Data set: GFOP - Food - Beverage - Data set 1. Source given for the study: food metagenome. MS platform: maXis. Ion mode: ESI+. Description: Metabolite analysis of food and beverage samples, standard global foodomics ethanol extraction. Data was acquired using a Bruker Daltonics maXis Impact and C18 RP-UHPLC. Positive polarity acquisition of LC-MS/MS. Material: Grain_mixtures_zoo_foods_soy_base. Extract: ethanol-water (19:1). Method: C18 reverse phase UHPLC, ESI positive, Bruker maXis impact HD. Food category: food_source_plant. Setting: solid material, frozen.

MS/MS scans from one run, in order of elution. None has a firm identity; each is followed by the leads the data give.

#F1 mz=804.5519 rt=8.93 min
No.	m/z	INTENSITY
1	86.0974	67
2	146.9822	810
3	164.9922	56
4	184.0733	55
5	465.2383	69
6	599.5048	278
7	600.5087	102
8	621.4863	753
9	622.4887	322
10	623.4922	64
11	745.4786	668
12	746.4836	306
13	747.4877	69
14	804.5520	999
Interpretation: Ion C44H80NNaO8P+, likely [M+Na]+ of C44H80NO8P; structure open. Likely class: Glycerophospholipids. (p = 0.81).
Annotated peaks: 804.5520: C44H80NNaO8P+ precursor | 745.4786: C41H71NaO8P+ (C3H9N lost) | 599.5048: C39H67O4+ | 164.9922: C2H7NaO5P+ | 146.9822: C2H5NaO4P+ | 86.0974: C5H12N+

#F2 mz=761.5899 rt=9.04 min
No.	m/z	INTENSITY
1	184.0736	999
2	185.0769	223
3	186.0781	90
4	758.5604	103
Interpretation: Likely the lipid PC 34:1 (C42H82NO8P, [M+H]+). The selected precursor is its M+1 isotope peak. (p = 0.87)

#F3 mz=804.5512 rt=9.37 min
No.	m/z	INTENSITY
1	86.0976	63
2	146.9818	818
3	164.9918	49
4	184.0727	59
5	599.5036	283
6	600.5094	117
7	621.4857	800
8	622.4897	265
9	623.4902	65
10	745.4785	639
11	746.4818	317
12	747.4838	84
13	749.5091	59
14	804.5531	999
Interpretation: Ion C44H80NNaO8P+, likely [M+Na]+ of C44H80NO8P; structure open. Likely class: Glycerophospholipids. (p = 0.81).
Annotated peaks: 804.5531: C44H80NNaO8P+ precursor | 745.4785: C41H71NaO8P+ (C3H9N lost) | 164.9918: C2H7NaO5P+ | 146.9818: C2H5NaO4P+

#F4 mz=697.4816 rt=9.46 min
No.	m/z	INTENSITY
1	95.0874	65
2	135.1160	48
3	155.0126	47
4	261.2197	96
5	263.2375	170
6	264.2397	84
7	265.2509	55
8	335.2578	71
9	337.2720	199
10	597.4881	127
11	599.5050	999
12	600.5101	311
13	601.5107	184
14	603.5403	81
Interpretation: Tentatively the lipid PA 36:4 (C39H69O8P, [M+H]+). (p = 0.51).
Annotated peaks: 599.5050: C39H67O4+ (H3PO4 lost) | 597.4881: C39H65O4+ (H5O4P lost) | 335.2578: C21H35O3+ | 263.2375: C18H31O+ | 135.1160: C10H15+

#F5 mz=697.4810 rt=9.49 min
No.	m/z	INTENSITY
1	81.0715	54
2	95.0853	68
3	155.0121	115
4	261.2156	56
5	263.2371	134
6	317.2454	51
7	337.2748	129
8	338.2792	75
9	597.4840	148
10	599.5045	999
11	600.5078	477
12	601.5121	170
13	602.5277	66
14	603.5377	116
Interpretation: Tentatively the lipid PA 36:4 (C39H69O8P, [M+H]+). A better scan would help confirm this. (p = 0.56).
Annotated peaks: 599.5045: C39H67O4+ (H3PO4 lost) | 337.2748: C21H37O3+ | 263.2371: C18H31O+ | 95.0853: C7H11+

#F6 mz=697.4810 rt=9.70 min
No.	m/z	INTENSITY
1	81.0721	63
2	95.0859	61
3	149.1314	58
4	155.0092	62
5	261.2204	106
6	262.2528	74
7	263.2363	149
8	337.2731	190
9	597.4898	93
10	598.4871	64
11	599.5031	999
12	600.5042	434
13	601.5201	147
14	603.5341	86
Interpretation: Ion C39H70O8P+, likely [M+H]+ of C39H69O8P; structure open. Likely class: Glycerophospholipids. A better scan would help confirm this. (p = 0.92).
Annotated peaks: 601.5201: C39H69O4+ (HO4P lost) | 599.5031: C39H67O4+ (H3PO4 lost) | 597.4898: C39H65O4+ (H5O4P lost) | 337.2731: C21H37O3+ | 263.2363: C18H31O+ | 261.2204: C18H29O+ | 95.0859: C7H11+

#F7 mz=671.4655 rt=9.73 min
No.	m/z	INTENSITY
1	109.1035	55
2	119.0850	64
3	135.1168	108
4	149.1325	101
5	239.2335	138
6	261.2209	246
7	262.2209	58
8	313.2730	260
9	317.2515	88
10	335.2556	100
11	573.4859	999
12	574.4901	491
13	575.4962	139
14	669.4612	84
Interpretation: Likely the lipid PA 34:3 (C37H67O8P, [M+H]+). A better scan would help confirm this. (p = 0.74).
Annotated peaks: 573.4859: C37H65O4+ (H3PO4 lost) | 313.2730: C19H37O3+ | 261.2209: C18H29O+ | 149.1325: C11H17+ | 135.1168: C10H15+ | 119.0850: C9H11+

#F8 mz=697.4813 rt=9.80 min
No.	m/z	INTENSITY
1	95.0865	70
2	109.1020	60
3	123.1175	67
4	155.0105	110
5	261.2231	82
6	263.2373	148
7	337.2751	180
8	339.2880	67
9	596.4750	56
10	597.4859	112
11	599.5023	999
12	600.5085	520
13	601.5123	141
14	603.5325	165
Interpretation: Tentatively the lipid PA 36:4 (C39H69O8P, [M+H]+). (p = 0.52).
Annotated peaks: 599.5023: C39H67O4+ (H3PO4 lost) | 597.4859: C39H65O4+ (H5O4P lost) | 339.2880: C21H39O3+ | 337.2751: C21H37O3+ | 263.2373: C18H31O+ | 155.0105: C3H8O5P+ | 123.1175: C9H15+ | 109.1020: C8H13+ | 95.0865: C7H11+

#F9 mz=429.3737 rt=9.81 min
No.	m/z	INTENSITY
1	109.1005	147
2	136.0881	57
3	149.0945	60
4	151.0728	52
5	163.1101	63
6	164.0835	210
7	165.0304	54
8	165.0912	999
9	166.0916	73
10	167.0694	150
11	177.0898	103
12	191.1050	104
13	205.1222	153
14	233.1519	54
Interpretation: Composition C29H49O2+; not identified further. A better scan would help confirm this. (p = 0.97).
Annotated peaks: 205.1222: C13H17O2+ | 165.0912: C10H13O2+ | 164.0835: C10H12O2+• | 109.1005: C8H13+

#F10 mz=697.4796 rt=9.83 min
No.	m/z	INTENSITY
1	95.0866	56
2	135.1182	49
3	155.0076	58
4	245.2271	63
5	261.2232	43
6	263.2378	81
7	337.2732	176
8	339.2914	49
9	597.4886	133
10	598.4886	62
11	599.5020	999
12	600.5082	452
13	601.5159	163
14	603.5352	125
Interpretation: Ion C39H70O8P+, likely [M+H]+ of C39H69O8P; structure open. Likely class: Glycerophospholipids. A better scan would help confirm this. (p = 0.90).
Annotated peaks: 599.5020: C39H67O4+ (H3PO4 lost) | 597.4886: C39H65O4+ (H5O4P lost) | 337.2732: C21H37O3+ | 263.2378: C18H31O+ | 245.2271: C18H29+

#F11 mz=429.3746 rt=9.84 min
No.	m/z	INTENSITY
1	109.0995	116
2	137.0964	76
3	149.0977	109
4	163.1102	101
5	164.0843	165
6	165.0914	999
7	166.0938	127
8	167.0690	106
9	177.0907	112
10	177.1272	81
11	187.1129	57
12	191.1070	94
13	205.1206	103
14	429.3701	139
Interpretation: Composition C29H49O2+; not identified further. A better scan would help confirm this. (p = 0.96).
Annotated peaks: 429.3701: C29H49O2+ precursor | 191.1070: C12H15O2+ | 177.1272: C12H17O+ | 177.0907: C11H13O2+ | 165.0914: C10H13O2+ | 164.0843: C10H12O2+• | 137.0964: C9H13O+

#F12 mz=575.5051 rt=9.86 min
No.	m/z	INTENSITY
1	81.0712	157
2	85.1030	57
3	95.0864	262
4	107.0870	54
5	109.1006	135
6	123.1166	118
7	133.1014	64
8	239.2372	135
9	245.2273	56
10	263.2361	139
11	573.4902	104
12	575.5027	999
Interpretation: Tentative composition C37H67O4+. (p = 0.56).
Annotated peaks: 575.5027: C37H67O4+ precursor | 263.2361: C18H31O+ | 245.2273: C18H29+ | 239.2372: C16H31O+ | 133.1014: C10H13+ | 123.1166: C9H15+ | 109.1006: C8H13+ | 95.0864: C7H11+

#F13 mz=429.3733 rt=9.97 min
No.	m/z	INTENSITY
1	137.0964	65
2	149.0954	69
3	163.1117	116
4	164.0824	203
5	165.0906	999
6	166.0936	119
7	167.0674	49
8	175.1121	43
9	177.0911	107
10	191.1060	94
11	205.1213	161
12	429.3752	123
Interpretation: Composition C29H49O2+; not identified further. A better scan would help confirm this. (p = 0.97).
Annotated peaks: 429.3752: C29H49O2+ precursor | 191.1060: C12H15O2+ | 177.0911: C11H13O2+ | 175.1121: C12H15O+ | 165.0906: C10H13O2+ | 164.0824: C10H12O2+• | 163.1117: C11H15O+ | 149.0954: C10H13O+ | 137.0964: C9H13O+

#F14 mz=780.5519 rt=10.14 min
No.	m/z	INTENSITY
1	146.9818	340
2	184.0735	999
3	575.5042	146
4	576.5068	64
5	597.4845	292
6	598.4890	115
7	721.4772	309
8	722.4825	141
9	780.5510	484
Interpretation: Tentative composition C42H80NNaO8P+. Likely class: Glycerophospholipids. (p = 0.62).
Annotated peaks: 780.5510: C42H80NNaO8P+ precursor | 721.4772: C39H71NaO8P+ (C3H9N lost) | 146.9818: C2H5NaO4P+

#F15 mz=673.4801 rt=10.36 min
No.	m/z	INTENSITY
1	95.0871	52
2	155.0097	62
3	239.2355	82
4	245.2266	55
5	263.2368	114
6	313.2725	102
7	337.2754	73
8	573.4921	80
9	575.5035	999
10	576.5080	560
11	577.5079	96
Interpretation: Likely the lipid PA 34:2 (C37H69O8P, [M+H]+). Another ion of the same compound would help confirm this. (p = 0.85).
Annotated peaks: 575.5035: C37H67O4+ (H3PO4 lost) | 337.2754: C21H37O3+ | 313.2725: C19H37O3+ | 263.2368: C18H31O+ | 245.2266: C18H29+ | 155.0097: C3H8O5P+

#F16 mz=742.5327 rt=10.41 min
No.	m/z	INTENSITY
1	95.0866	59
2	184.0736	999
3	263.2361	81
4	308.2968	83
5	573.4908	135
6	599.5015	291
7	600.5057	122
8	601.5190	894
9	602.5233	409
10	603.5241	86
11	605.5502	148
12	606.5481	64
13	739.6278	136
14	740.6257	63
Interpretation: Tentative composition C41H75NO8P+. The selected precursor is its M+2 isotope peak. (p = 0.55)

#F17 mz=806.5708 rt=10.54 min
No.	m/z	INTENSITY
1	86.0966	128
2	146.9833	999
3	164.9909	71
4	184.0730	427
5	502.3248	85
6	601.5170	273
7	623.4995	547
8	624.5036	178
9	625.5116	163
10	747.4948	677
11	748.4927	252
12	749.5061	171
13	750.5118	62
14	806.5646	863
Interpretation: Tentative composition C44H82NNaO8P+. (p = 0.74).
Annotated peaks: 806.5646: C44H82NNaO8P+ precursor | 749.5061: C41H75NaO8P+ (C3H7N lost) | 748.4927: C40H72NNaO8P+ (C4H10 lost) | 747.4948: C41H73NaO8P+ (C3H9N lost) | 502.3248: C24H50NNaO6P+ | 146.9833: C4H4O4P+ | 86.0966: C5H12N+

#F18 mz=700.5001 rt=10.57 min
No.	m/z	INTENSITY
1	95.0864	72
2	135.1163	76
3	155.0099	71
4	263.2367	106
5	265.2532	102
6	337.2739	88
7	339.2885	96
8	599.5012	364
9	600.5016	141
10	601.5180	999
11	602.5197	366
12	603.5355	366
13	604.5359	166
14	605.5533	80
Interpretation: [M+H]+ of C39H71O8P; a weak lead is CCC=CCC=CCC=CCCCCCCCC(=O)OC(COC(=O)CCCCCCCCCCCCCCC)COP(=O)(O)OCC or something close to it. The selected precursor is its M+1 isotope peak. (p = 0.52)

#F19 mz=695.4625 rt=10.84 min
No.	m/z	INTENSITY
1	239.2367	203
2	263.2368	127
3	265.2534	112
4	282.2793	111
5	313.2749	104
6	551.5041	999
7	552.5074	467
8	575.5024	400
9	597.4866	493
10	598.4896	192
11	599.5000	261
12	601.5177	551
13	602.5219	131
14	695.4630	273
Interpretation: Ion C37H69NaO8P+, likely [M+Na]+ of C37H69O8P; structure open. Likely class: Glycerophospholipids. A better scan would help confirm this. (p = 0.86).
Annotated peaks: 695.4630: C37H69NaO8P+ precursor | 599.5000: C37H68NaO4+ (HO4P lost) | 597.4866: C37H66NaO4+ (H3PO4 lost) | 575.5024: C35H68NaO4+ (C2HO4P lost) | 313.2749: C19H37O3+ | 265.2534: C18H33O+ | 263.2368: C18H31O+ | 239.2367: C16H31O+

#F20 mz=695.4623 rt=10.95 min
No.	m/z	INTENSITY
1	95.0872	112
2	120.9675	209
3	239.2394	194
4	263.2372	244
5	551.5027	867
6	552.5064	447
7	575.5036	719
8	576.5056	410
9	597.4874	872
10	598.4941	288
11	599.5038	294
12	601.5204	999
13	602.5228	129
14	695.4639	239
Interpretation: Composition C37H69NaO8P+; not identified further. (p = 0.93).
Annotated peaks: 695.4639: C37H69NaO8P+ precursor | 599.5038: C37H68NaO4+ (HO4P lost) | 598.4941: C37H67NaO4+• | 597.4874: C37H66NaO4+ (H3PO4 lost) | 575.5036: C35H68NaO4+ (C2HO4P lost) | 263.2372: C18H31O+

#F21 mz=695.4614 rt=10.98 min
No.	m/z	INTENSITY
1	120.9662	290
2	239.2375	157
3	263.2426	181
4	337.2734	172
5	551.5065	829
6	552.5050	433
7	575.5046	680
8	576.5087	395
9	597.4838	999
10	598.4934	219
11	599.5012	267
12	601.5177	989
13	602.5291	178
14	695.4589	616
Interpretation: Ion C37H69NaO8P+, likely [M+Na]+ of C37H69O8P; structure open. Likely class: Glycerophospholipids. (p = 0.92).
Annotated peaks: 695.4589: C37H69NaO8P+ precursor | 599.5012: C37H68NaO4+ (HO4P lost) | 598.4934: C37H67NaO4+• | 597.4838: C37H66NaO4+ (H3PO4 lost) | 551.5065: C35H67O4+ (C2H2NaO4P lost) | 337.2734: C21H37O3+ | 239.2375: C16H31O+

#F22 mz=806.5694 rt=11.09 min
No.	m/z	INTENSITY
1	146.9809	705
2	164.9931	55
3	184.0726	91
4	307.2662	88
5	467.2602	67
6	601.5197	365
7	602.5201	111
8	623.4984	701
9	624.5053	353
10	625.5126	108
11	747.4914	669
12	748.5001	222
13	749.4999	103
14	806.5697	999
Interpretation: Tentative composition C44H82NNaO8P+. (p = 0.74).
Annotated peaks: 806.5697: C44H82NNaO8P+ precursor | 749.4999: C40H73NNaO8P+• | 748.5001: C41H74NaO8P+• | 747.4914: C41H73NaO8P+ (C3H9N lost) | 164.9931: C2H7NaO5P+ | 146.9809: C2H5NaO4P+

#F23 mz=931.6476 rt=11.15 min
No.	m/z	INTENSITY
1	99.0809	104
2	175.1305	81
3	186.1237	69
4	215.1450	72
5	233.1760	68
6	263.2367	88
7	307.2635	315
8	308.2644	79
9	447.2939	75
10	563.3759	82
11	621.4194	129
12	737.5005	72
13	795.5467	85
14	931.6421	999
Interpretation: Low-mass fragments fit 99.0809 C6H11O+. No formula scored well. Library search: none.

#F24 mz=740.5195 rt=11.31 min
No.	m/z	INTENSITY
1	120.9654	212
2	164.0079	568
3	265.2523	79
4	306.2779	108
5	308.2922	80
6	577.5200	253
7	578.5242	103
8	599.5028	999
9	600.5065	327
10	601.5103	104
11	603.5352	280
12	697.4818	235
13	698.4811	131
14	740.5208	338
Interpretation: Tentative composition C41H75NO8P+. A better scan would help confirm this. (p = 0.80).
Annotated peaks: 740.5208: C41H75NO8P+ precursor | 697.4818: C39H70O8P+ (C2H5N lost) | 603.5352: C39H71O4+ (C2H4NO4P lost) | 599.5028: C39H67O4+ (C2H8NO4P lost) | 577.5200: C37H69O4+ (C4H6NO4P lost) | 306.2779: C20H36NO+ | 265.2523: C18H33O+

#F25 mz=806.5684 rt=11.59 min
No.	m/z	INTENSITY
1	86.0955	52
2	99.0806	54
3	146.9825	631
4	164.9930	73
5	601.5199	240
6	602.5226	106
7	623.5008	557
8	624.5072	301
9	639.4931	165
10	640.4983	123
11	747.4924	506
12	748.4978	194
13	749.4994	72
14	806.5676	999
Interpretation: Tentative composition C44H82NNaO8P+. (p = 0.74).
Annotated peaks: 806.5676: C44H82NNaO8P+ precursor | 747.4924: C41H73NaO8P+ (C3H9N lost) | 639.4931: C41H68O3P+ (C3H14NNaO5 lost) | 624.5072: C35H72NNaO4P+ (C9H10O4 lost) | 164.9930: C2H7NaO5P+ | 146.9825: C2H5NaO4P+ | 99.0806: C6H11O+ | 86.0955: C5H12N+

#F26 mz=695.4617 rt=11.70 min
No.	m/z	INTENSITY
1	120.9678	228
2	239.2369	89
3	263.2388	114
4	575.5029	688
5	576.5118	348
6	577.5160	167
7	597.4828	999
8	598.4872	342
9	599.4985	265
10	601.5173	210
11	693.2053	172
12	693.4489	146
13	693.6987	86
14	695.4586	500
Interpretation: Neutral losses: H3PO4 to 597.4828. No formula scored well. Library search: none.

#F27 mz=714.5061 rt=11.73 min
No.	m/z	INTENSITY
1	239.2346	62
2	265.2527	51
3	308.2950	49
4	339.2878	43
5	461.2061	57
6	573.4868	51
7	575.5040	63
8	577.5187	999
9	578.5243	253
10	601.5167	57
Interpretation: Tentative composition C39H73NO8P+. A better scan would help confirm this. (p = 0.75).
Annotated peaks: 577.5187: C37H69O4+ (C2H4NO4P lost) | 575.5040: C37H67O4+ (C2H6NO4P lost) | 573.4868: C37H65O4+ (C2H8NO4P lost) | 308.2950: C20H38NO+ | 265.2527: C18H33O+

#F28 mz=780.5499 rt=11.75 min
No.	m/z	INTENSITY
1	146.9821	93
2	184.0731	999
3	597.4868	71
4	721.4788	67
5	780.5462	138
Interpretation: Tentative composition C42H80NNaO8P+. Likely class: Glycerophospholipids. (p = 0.62).
Annotated peaks: 780.5462: C42H80NNaO8P+ precursor | 721.4788: C39H71NaO8P+ (C3H9N lost) | 146.9821: C2H5NaO4P+

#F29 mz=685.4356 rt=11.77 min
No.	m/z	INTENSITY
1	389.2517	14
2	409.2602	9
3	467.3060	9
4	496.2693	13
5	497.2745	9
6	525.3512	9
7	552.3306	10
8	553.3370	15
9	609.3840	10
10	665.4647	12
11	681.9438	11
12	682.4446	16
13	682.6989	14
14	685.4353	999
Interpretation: Tentative composition C42H63NaO4P+. Another ion of the same compound would help confirm this.
